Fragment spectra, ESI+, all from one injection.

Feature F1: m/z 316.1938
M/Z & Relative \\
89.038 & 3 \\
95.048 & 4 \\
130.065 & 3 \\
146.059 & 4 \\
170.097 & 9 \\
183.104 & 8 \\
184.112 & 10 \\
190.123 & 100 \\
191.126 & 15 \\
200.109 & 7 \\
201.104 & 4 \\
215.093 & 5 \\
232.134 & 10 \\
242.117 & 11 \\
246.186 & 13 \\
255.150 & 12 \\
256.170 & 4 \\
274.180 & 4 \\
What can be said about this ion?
Tentative composition C19H26NO3+. Estimated probability 0.65. Eluted at 33.8 min.
Peak formulas, by exact mass: m/z 246.186 C16H24NO+ loss of C3H2O2 | m/z 242.117 C15H16NO2+ loss of C4H10O | m/z 232.134 C14H18NO2+ loss of C5H8O | m/z 190.123 C12H16NO+ loss of C7H10O2 | m/z 184.112 C13H14N+ loss of C6H12O3 | m/z 170.097 C12H12N+ loss of C7H14O3 | m/z 146.059 C9H8NO+ loss of C10H18O2

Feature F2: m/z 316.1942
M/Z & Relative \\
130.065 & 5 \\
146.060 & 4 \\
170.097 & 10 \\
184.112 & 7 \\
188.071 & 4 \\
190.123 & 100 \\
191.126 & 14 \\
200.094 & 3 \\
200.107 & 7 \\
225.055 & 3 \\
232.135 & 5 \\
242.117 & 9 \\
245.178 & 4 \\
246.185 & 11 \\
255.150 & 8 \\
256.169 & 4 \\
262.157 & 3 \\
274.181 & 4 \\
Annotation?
Tentative composition C19H26NO3+. Estimated probability 0.65. Eluted at 33.8 min.
Peak formulas, by exact mass: m/z 256.169 C17H22NO+ loss of C2H4O2 | m/z 246.185 C16H24NO+ loss of C3H2O2 | m/z 242.117 C15H16NO2+ loss of C4H10O | m/z 200.107 C13H14NO+ loss of C6H12O2 | m/z 190.123 C12H16NO+ loss of C7H10O2 | m/z 188.071 C11H10NO2+ loss of C8H16O | m/z 184.112 C13H14N+ loss of C6H12O3 | m/z 170.097 C12H12N+ loss of C7H14O3 | m/z 130.065 C9H8N+ loss of C10H18O3

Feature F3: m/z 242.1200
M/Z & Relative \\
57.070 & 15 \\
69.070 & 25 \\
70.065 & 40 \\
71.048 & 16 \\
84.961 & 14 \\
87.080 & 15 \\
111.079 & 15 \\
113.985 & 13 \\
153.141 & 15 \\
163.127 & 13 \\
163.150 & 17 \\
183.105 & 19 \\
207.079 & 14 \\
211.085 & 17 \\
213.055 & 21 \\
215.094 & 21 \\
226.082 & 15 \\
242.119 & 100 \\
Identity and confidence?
Likely formula C15H15NO2 ([M+H]+, ion C15H16NO2+). Eluted at 33.9 min.

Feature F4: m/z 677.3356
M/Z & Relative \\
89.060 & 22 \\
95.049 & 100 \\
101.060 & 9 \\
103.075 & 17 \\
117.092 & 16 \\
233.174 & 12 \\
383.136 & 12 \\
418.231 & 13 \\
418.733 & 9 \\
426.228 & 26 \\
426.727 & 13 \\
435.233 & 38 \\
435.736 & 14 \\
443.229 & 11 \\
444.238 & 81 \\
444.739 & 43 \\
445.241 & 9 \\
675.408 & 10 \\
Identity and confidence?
Low-mass fragments fit 117.092 C6H13O2+, 89.060 C4H9O2+. Possible markers: 89.060 (polyethylene glycol unit). Formula: undetermined. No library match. Eluted at 33.9 min.

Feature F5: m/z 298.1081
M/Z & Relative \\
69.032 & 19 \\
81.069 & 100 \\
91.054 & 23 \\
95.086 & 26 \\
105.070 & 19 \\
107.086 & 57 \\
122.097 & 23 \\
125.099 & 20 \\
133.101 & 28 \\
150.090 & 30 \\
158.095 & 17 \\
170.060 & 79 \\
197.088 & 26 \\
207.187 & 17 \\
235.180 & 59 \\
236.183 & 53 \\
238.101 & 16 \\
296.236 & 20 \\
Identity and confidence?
Low-mass fragments fit 133.101 C10H13+, 122.097 C8H12N+, 107.086 C8H11+, 105.070 C8H9+, 95.086 C7H11+, 91.054 C7H7+, 81.069 C6H9+. Possible markers: 91.054 (benzyl or tropylium). Formula: undetermined. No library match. Eluted at 33.9 min.

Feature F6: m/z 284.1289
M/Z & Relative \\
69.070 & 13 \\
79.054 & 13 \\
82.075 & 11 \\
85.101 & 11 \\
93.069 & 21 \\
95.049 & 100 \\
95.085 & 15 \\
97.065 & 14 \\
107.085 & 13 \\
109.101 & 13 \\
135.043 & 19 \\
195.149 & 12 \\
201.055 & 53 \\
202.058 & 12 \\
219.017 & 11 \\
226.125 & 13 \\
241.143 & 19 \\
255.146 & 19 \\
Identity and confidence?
Low-mass fragments fit 109.101 C8H13+, 93.069 C7H9+, 85.101 C6H13+, 69.070 C5H9+. Formula candidates: C17H18NO3+ (score 0.14, explains 62%). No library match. Eluted at 33.9 min.

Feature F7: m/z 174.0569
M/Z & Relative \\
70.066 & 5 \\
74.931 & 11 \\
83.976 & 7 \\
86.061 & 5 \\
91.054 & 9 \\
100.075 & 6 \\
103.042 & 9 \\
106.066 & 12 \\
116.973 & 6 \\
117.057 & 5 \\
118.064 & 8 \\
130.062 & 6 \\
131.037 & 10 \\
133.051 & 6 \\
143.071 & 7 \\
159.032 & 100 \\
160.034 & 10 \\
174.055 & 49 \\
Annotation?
Likely formula C10H7NO2 ([M+H]+, ion C10H8NO2+). Estimated probability 0.88. Eluted at 33.9 min.
Peak formulas, by exact mass: m/z 174.055 precursor | m/z 159.032 C9H5NO2+• | m/z 131.037 C8H5NO+• | m/z 91.054 C7H7+ loss of C3HNO2
Candidates for C10H7NO2 [M+H]+, with the chance of each: 7-methoxy-1-benzofuran-2-carbonitrile, COc1cccc2cc(C#N)oc12, p=14% | 7-methoxy-1-benzofuran-6-carbonitrile, COc1c(C#N)ccc2ccoc12, p=6% | none of these, p=80%

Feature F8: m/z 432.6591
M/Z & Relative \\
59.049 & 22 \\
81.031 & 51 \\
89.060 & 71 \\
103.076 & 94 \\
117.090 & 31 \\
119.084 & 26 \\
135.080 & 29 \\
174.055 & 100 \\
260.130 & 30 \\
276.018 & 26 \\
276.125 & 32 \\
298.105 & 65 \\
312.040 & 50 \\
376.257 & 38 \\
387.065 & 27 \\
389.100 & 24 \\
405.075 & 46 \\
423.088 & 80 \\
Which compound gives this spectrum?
Low-mass fragments fit 103.076 C5H11O2+, 89.060 C4H9O2+, 59.049 C3H7O+. Possible markers: 89.060 (polyethylene glycol unit). Formula: undetermined. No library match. Eluted at 34.0 min.

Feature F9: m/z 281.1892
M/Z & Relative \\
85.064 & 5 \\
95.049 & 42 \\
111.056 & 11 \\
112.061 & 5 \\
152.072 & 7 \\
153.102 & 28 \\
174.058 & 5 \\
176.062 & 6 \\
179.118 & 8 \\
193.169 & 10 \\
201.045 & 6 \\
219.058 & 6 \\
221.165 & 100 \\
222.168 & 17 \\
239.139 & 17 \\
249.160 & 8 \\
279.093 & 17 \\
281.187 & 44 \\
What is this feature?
Likely formula C15H24N2O3 ([M+H]+, ion C15H25N2O3+). Estimated probability 0.84. Eluted at 34.0 min.
Peak formulas, by exact mass: m/z 281.187 precursor | m/z 249.160 C14H21N2O2+ loss of CH4O | m/z 239.139 C12H19N2O3+ loss of C3H6 | m/z 221.165 C13H21N2O+ loss of C2H4O2 | m/z 193.169 C12H21N2+ loss of C3H4O3 | m/z 179.118 C10H15N2O+ loss of C5H10O2 | m/z 153.102 C8H13N2O+ loss of C7H12O2 | m/z 111.056 C5H7N2O+ loss of C10H18O2 | m/z 95.049 C6H7O+ loss of C9H18N2O2 | m/z 85.064 C5H9O+ loss of C10H16N2O2

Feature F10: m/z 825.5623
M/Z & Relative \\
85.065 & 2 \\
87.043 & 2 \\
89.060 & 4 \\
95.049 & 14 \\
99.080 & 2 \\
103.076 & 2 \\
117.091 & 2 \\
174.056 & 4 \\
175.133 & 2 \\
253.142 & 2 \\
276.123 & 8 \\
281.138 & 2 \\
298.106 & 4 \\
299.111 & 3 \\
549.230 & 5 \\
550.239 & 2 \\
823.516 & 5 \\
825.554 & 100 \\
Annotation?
Low-mass fragments fit 89.060 C4H9O2+, 87.043 C4H7O2+. Possible markers: 89.060 (polyethylene glycol unit). Formula: undetermined. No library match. Eluted at 34.1 min.

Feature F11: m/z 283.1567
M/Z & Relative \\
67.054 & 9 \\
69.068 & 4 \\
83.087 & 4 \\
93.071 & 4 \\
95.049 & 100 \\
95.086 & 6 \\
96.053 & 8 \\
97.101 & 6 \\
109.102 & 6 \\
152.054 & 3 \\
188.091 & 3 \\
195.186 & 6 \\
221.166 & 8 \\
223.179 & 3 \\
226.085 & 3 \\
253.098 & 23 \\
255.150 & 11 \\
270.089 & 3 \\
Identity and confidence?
Likely formula C15H22O5 ([M+H]+, ion C15H23O5+). Estimated probability 0.82. Eluted at 34.2 min.
Peak formulas, by exact mass: m/z 109.102 C8H13+ loss of C7H10O5 | m/z 97.101 C7H13+ loss of C8H10O5 | m/z 95.086 C7H11+ loss of C8H12O5 | m/z 95.049 C6H7O+ loss of C9H16O4 | m/z 67.054 C5H7+

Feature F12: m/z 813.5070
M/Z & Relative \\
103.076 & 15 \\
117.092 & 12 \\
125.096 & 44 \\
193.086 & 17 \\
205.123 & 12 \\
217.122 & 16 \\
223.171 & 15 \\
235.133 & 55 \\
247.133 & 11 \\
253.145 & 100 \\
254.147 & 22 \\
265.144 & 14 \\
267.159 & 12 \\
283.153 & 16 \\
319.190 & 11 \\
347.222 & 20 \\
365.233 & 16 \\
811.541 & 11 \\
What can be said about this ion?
Likely formula C43H72O14 ([M+H]+, ion C43H73O14+). This scan alone may not settle the call. Estimated probability 0.73. Eluted at 34.2 min.
Peak formulas, by exact mass: m/z 365.233 C21H33O5+ | m/z 347.222 C21H31O4+ | m/z 319.190 C19H27O4+ | m/z 283.153 C15H23O5+ | m/z 267.159 C15H23O4+ | m/z 265.144 C15H21O4+ | m/z 253.145 C14H21O4+ | m/z 247.133 C15H19O3+ | m/z 235.133 C14H19O3+ | m/z 223.171 C14H23O2+ | m/z 217.122 C14H17O2+ | m/z 205.123 C13H17O2+ | m/z 193.086 C11H13O3+ | m/z 125.096 C8H13O+ | m/z 117.092 C6H13O2+ | m/z 103.076 C5H11O2+

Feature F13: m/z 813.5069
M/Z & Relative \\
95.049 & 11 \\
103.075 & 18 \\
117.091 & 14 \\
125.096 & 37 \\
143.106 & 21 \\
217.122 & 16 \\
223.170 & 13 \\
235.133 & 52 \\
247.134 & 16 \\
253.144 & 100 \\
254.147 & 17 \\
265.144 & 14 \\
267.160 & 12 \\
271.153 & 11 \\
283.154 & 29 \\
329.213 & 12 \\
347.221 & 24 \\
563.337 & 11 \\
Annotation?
Likely formula C43H72O14 ([M+H]+, ion C43H73O14+). Estimated probability 0.74. Eluted at 34.2 min.
Peak formulas, by exact mass: m/z 347.221 C21H31O4+ | m/z 329.213 C21H29O3+ | m/z 283.154 C15H23O5+ | m/z 271.153 C14H23O5+ | m/z 267.160 C15H23O4+ | m/z 265.144 C15H21O4+ | m/z 253.144 C14H21O4+ | m/z 247.134 C15H19O3+ | m/z 235.133 C14H19O3+ | m/z 223.170 C14H23O2+ | m/z 217.122 C14H17O2+ | m/z 143.106 C8H15O2+ | m/z 125.096 C8H13O+ | m/z 117.091 C6H13O2+ | m/z 103.075 C5H11O2+ | m/z 95.049 C6H7O+

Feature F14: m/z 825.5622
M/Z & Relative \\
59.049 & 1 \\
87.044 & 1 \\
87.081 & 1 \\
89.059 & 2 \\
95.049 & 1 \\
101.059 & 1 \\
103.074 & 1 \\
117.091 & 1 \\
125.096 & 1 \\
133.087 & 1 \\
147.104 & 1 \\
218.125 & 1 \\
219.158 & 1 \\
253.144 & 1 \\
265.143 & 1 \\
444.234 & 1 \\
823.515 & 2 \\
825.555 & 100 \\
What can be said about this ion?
Low-mass fragments fit 133.087 C6H13O3+, 89.059 C4H9O2+, 87.044 C4H7O2+, 59.049 C3H7O+. Possible markers: 133.087 (polyethylene glycol unit), 89.059 (polyethylene glycol unit). Formula: undetermined. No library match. Eluted at 34.3 min.

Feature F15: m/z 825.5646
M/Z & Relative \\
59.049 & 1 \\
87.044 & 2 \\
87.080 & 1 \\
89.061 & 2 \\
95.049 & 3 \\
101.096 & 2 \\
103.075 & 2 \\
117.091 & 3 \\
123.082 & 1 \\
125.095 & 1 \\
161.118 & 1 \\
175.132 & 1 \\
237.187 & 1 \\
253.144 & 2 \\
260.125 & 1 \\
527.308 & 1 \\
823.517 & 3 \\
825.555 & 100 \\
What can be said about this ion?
Low-mass fragments fit 161.118 C8H17O3+, 89.061 C4H9O2+, 87.044 C4H7O2+, 59.049 C3H7O+. Possible markers: 89.061 (polyethylene glycol unit). Formula: undetermined. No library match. Eluted at 34.3 min.

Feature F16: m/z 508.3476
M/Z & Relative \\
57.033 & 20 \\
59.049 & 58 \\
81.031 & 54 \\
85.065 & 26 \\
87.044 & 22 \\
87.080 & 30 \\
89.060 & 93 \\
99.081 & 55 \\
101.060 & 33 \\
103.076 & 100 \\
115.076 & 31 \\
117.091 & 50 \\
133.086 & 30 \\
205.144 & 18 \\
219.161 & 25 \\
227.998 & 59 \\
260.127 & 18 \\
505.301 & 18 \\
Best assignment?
Low-mass fragments fit 101.060 C5H9O2+, 89.060 C4H9O2+, 87.044 C4H7O2+, 59.049 C3H7O+, 57.033 C3H5O+. Possible markers: 89.060 (polyethylene glycol unit). Formula: undetermined. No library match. Eluted at 34.4 min.

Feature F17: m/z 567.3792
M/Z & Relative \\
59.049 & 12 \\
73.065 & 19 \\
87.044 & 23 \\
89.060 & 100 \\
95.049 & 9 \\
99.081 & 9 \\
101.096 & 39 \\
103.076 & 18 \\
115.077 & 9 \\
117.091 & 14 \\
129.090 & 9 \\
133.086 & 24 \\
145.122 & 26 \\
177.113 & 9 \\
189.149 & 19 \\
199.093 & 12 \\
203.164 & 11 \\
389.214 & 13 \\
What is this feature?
Low-mass fragments fit 99.081 C6H11O+, 89.060 C4H9O2+, 87.044 C4H7O2+, 59.049 C3H7O+. Possible markers: 89.060 (polyethylene glycol unit). Formula: undetermined. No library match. Eluted at 34.4 min.

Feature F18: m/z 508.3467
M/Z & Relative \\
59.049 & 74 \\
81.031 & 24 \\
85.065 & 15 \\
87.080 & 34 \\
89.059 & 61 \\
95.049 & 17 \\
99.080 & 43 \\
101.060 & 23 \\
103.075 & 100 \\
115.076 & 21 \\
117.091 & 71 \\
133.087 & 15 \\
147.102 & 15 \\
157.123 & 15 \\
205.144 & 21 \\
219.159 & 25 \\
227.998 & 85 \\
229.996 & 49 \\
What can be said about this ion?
Low-mass fragments fit 115.076 C6H11O2+, 89.059 C4H9O2+, 59.049 C3H7O+. Possible markers: 89.059 (polyethylene glycol unit). Formula: undetermined. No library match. Eluted at 34.4 min.

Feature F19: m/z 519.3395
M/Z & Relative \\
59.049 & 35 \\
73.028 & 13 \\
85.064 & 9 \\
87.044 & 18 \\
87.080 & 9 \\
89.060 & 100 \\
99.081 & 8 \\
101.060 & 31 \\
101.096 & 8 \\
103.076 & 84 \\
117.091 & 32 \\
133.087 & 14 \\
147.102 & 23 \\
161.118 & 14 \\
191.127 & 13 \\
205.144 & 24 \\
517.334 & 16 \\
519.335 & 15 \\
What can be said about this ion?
Low-mass fragments fit 161.118 C8H17O3+, 99.081 C6H11O+, 89.060 C4H9O2+, 87.044 C4H7O2+, 73.028 C3H5O2+, 59.049 C3H7O+. Possible markers: 89.060 (polyethylene glycol unit). Formula candidates: C30H47O7+ (score 0.19, explains 96%). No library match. Eluted at 34.4 min.

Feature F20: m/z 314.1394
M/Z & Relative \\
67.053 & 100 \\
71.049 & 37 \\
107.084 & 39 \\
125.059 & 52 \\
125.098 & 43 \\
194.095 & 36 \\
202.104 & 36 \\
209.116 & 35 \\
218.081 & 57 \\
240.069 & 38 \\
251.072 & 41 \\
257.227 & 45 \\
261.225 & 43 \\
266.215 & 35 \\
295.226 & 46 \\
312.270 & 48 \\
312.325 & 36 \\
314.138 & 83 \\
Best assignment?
Formula: undetermined. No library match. Eluted at 34.4 min.

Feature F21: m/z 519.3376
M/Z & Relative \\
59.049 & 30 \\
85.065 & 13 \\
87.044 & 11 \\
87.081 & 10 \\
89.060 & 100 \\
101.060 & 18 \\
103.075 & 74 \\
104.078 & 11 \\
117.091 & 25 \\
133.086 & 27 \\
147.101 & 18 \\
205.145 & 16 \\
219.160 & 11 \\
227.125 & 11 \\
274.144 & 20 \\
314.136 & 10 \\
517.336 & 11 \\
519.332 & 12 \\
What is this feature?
Low-mass fragments fit 89.060 C4H9O2+, 87.044 C4H7O2+, 59.049 C3H7O+. Possible markers: 89.060 (polyethylene glycol unit). Formula: undetermined. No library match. Eluted at 34.5 min.

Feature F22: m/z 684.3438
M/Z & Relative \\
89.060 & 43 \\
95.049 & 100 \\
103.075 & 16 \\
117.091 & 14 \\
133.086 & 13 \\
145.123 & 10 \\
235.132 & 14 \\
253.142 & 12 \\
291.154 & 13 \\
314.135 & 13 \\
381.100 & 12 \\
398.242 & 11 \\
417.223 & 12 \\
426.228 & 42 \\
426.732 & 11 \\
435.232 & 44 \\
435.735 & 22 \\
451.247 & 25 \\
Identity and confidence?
Low-mass fragments fit 89.060 C4H9O2+. Possible markers: 89.060 (polyethylene glycol unit). Formula: undetermined. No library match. Eluted at 34.5 min.

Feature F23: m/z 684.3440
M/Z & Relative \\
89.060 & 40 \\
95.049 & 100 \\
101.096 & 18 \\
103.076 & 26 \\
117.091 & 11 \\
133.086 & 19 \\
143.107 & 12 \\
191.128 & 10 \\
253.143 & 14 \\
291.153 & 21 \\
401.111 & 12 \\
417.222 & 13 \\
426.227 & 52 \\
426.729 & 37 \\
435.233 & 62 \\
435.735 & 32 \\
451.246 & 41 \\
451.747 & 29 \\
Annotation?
Low-mass fragments fit 89.060 C4H9O2+. Possible markers: 89.060 (polyethylene glycol unit). Formula: undetermined. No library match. Eluted at 34.6 min.

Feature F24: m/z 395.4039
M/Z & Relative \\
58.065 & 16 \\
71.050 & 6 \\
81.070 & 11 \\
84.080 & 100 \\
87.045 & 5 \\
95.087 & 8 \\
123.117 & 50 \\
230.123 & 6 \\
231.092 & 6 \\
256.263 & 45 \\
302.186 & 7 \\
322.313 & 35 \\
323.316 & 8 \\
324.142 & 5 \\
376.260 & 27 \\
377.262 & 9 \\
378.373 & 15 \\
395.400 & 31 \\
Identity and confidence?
[M+H]+ of C25H50N2O; a weak lead is N-(2,2,6,6-tetramethylpiperidin-4-yl)hexadecanamide, CCCCCCCCCCCCCCCC(=O)NC1CC(C)(C)NC(C)(C)C1 or something close to it. Estimated probability 0.64. Eluted at 34.6 min.
Peak formulas, by exact mass: m/z 395.400 precursor | m/z 378.373 C25H48NO+ loss of NH3 | m/z 322.313 C21H40NO+ loss of C4H11N | m/z 256.263 C16H34NO+ loss of C9H17N | m/z 123.117 C9H15+ | m/z 84.080 C5H10N+ | m/z 81.070 C6H9+ | m/z 71.050 C4H7O+ | m/z 58.065 C3H8N+
Candidates for C25H50N2O [M+H]+, with the chance of each: N-(2,2,6,6-tetramethylpiperidin-4-yl)hexadecanamide, CCCCCCCCCCCCCCCC(=O)NC1CC(C)(C)NC(C)(C)C1, p=64% | none of these, p=36%

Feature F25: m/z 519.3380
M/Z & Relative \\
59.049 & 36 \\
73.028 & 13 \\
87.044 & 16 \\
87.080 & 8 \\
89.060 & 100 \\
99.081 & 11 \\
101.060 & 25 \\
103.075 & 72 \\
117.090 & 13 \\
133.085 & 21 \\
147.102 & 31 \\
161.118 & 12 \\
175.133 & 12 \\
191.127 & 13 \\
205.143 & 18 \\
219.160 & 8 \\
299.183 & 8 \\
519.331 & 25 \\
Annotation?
Formula candidates: C30H47O7+ (score 0.63, explains 87%). If right, neutral C30H46O7, [M+H]+. If C30H47O7+: fragments: 219.160 C11H23O4+, 205.143 C10H21O4+, 191.127 C9H19O4+, 175.133 C9H19O3+, 161.118 C8H17O3+, 147.102 C7H15O3+, 117.090 C6H13O2+, 103.075 C5H11O2+, 101.060 C5H9O2+, 99.081 C6H11O+, 87.080 C5H11O+, 87.044 C4H7O2+, 73.028 C3H5O2+, 59.049 C3H7O+. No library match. Eluted at 34.6 min.

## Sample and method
Sample origin: Nocardia
MS platform: maXis
Preparation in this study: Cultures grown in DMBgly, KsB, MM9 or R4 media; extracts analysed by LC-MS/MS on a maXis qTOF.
This injection: medium: MM9; strain: IFM0406
Data set: Dataset Creation from GNPS Molcular Networking - Pseudomonas, streptomycetes, and Nocardia spp.
Accession: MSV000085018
